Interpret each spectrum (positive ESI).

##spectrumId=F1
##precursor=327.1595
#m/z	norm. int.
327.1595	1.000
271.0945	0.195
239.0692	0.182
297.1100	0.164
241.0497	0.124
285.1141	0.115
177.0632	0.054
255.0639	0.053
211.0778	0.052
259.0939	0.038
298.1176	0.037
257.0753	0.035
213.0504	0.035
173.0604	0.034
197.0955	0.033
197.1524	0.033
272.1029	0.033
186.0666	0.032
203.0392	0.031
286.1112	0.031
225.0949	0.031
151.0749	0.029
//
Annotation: Ion formula C20H23O4+; adduct and structure open. This scan alone may not settle the call. RT = 176 s

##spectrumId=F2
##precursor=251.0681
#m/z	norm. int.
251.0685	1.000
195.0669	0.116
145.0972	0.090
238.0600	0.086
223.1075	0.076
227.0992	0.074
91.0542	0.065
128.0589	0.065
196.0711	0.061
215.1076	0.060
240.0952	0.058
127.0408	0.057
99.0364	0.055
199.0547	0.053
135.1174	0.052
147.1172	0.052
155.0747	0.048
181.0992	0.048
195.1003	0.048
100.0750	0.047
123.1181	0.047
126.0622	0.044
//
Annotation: Small ions: 145.0972 C6H13N2O2+, 91.0542 C7H7+. Commonly read as 91.0542 (benzyl or tropylium), though other structures fit. RT = 177 s

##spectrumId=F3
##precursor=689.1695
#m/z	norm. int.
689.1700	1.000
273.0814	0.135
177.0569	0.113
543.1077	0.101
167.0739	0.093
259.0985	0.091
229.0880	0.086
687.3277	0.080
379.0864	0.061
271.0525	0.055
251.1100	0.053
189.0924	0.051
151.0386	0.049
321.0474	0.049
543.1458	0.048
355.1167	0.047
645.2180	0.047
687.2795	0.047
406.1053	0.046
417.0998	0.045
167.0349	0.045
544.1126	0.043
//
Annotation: Ion formula C30H34NaO17+; adduct and structure open. This scan alone may not settle the call. RT = 177 s

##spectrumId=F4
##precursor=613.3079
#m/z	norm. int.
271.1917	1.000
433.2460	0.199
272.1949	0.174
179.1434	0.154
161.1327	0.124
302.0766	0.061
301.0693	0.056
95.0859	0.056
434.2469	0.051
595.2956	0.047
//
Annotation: Small ions: 161.1327 C12H17+, 95.0859 C7H11+. RT = 177 s

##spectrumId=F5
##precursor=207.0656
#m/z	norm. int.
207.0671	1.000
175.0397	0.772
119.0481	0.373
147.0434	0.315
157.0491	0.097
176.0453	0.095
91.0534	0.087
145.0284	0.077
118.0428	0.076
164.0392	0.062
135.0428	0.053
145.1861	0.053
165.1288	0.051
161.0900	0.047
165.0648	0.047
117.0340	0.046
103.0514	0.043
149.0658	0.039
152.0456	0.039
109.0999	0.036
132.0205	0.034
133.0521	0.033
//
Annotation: Mass differences fit CH4O to 175.0397, C2H4O2 to 147.0434. Small ions: 152.0456 C6H6N3O2+. RT = 178 s

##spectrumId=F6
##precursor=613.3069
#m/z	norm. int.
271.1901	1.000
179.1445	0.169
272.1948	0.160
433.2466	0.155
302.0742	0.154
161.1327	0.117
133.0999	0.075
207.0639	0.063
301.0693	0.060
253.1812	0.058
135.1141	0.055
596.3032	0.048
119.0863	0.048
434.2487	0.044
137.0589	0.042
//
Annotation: Ion C27H49O15+, likely [M+H]+ of C27H48O15; structure open. Confidence 0.90. RT = 178 s.
Annotated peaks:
  119.0863 C9H11+
  137.0589 C8H9O2+
  161.1327 C12H17+
  271.1901 C15H27O4+
  301.0693 C16H13O6+

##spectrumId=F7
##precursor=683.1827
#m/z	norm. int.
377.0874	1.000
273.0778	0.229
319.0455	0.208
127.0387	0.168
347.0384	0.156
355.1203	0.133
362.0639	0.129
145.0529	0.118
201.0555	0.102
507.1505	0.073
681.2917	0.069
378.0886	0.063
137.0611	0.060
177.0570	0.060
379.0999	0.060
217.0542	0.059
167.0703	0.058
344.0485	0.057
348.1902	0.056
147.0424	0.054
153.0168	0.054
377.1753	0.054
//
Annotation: Ion C30H35O18+, likely [M+H]+ of C30H34O18; structure open. Likely class: Flavonoids. Confidence 0.71. RT = 178 s.
Annotated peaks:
  127.0387 C6H7O3+
  167.0703 C9H11O3+
  319.0455 C15H11O8+
  347.0384 C16H11O9+
  362.0639 C17H14O9+•
  377.0874 C18H17O9+
  377.1753 C24H25O4+
  507.1505 C24H27O12+

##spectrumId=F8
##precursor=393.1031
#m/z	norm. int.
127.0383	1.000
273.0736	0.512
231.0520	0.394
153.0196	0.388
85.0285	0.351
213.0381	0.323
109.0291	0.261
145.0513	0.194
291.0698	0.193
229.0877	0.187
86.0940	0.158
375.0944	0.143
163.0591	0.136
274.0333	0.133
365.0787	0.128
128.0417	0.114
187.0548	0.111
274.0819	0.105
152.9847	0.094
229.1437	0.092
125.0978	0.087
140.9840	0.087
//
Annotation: Tentative composition C15H21O12+. This scan alone may not settle the call. RT = 179 s

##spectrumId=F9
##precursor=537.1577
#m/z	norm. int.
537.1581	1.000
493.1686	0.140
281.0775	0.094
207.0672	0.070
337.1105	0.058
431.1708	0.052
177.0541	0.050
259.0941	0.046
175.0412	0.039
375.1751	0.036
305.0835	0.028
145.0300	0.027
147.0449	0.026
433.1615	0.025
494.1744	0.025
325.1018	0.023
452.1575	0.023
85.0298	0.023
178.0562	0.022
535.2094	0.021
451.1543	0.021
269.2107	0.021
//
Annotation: Tentative composition C23H30NaO13+. This scan alone may not settle the call. RT = 179 s

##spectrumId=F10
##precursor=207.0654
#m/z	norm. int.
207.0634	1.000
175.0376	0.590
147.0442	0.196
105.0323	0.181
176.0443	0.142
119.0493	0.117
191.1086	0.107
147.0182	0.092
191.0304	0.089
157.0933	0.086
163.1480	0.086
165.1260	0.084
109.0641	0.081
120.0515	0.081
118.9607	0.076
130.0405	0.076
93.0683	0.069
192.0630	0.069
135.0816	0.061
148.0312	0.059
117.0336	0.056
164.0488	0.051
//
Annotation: Mass differences fit C2H4O2 to 147.0442. RT = 179 s

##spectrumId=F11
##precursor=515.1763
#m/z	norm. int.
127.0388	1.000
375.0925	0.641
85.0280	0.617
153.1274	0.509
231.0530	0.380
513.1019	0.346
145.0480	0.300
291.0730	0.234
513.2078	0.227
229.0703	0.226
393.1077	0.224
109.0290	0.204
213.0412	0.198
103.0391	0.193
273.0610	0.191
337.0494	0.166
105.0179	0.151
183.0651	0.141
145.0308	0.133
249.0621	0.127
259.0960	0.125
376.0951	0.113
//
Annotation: Ion C23H31O13+, likely [M+H]+ of C23H30O13; structure open. Confidence 0.74. RT = 180 s.
Annotated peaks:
  85.0280 C4H5O2+
  103.0391 C4H7O3+
  105.0179 C3H5O4+
  109.0290 C6H5O2+
  127.0388 C6H7O3+
  153.1274 C10H17O+
  183.0651 C9H11O4+
  229.0703 C10H13O6+
  259.0960 C15H15O4+
  273.0610 C11H13O8+
  375.0925 C15H19O11+

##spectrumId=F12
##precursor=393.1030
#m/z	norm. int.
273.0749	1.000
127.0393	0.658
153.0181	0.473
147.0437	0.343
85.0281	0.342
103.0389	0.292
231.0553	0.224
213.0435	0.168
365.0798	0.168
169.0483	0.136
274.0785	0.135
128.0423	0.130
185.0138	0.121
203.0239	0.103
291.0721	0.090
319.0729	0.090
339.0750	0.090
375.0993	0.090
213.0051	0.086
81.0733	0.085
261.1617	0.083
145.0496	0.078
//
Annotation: Tentative composition C15H21O12+. This scan alone may not settle the call. RT = 180 s

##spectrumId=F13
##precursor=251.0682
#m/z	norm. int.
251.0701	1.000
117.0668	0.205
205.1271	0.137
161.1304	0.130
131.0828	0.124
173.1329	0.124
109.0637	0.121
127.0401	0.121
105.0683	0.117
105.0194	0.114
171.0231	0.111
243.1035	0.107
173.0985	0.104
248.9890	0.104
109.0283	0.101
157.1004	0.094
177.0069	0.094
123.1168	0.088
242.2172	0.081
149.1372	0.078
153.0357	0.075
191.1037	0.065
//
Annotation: Small ions: 109.0283 C6H5O2+. RT = 180 s

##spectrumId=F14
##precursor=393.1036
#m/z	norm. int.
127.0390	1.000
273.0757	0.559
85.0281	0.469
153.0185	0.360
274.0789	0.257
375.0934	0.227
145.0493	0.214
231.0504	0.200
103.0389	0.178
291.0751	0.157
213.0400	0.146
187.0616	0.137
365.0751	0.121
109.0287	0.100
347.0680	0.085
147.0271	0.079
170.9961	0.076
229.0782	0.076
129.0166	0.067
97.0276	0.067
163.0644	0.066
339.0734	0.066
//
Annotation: Tentative composition C15H21O12+. This scan alone may not settle the call. Confidence 0.81. RT = 181 s.
Annotated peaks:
  85.0281 C4H5O2+
  97.0276 C5H5O2+
  103.0389 C4H7O3+
  109.0287 C6H5O2+
  127.0390 C6H7O3+
  145.0493 C6H9O4+
  153.0185 C7H5O4+
  213.0400 C9H9O6+
  231.0504 C9H11O7+
  375.0934 C15H19O11+

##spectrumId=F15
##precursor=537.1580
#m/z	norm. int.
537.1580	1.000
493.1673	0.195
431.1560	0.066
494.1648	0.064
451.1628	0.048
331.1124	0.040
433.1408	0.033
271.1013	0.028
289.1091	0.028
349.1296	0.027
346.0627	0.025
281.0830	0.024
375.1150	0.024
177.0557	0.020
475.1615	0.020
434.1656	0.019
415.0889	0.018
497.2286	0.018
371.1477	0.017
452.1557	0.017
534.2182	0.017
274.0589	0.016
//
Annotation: Tentative composition C23H30NaO13+. This scan alone may not settle the call. RT = 182 s

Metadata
Sample origin: Citrus sinensis
Instrument: maXis 4G
Preparation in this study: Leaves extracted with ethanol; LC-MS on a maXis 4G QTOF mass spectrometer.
Material: leaf
Method: maXis 4G LC-MS
Extract: ethanol
Dataset: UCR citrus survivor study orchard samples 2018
